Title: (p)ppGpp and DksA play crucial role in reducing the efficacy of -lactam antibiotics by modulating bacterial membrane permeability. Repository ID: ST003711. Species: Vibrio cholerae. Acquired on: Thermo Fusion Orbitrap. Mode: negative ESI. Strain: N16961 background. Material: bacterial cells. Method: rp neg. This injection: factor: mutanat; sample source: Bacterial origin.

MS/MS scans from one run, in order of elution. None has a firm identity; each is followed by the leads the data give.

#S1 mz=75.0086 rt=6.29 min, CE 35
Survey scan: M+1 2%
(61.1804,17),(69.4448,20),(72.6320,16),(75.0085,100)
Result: The ion is C2H3O3-. A better scan would help confirm this.

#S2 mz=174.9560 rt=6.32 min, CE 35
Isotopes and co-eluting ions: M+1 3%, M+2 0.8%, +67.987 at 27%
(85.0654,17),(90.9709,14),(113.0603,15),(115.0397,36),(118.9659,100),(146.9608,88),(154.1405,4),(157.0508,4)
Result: Mass differences fit CO to 146.9608. No formula scored well. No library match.

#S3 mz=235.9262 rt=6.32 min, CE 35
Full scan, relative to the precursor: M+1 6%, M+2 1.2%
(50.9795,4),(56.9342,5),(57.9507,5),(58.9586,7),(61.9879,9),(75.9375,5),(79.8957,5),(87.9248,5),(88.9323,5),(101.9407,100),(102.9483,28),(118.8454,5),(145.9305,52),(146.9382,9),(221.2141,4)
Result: Reads as inorganic or metal-containing ion.

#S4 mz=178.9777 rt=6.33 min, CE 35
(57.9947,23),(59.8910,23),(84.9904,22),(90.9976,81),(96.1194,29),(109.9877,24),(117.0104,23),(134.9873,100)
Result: Reads as inorganic or metal-containing ion. A better scan would help confirm this.

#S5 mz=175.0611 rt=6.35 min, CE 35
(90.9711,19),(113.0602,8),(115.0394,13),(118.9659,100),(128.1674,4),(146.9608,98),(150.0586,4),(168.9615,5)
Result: The ion is C7H11O5-. A better scan would help confirm this. Some main peaks are unassigned, so the spectrum may be mixed. The spectrum may be mixed.

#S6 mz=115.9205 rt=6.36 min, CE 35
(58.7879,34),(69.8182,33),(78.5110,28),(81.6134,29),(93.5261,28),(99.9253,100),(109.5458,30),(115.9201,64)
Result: Reads as inorganic or metal-containing ion. A better scan would help confirm this.

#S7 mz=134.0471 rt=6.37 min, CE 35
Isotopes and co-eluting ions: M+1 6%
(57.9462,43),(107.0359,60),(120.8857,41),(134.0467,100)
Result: Tentative composition C5H4N5-.

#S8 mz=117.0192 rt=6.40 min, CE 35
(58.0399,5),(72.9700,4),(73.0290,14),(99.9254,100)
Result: The ion is C4H5O4-. A better scan would help confirm this. Some main peaks are unassigned, so the spectrum may be mixed. The spectrum may be mixed.
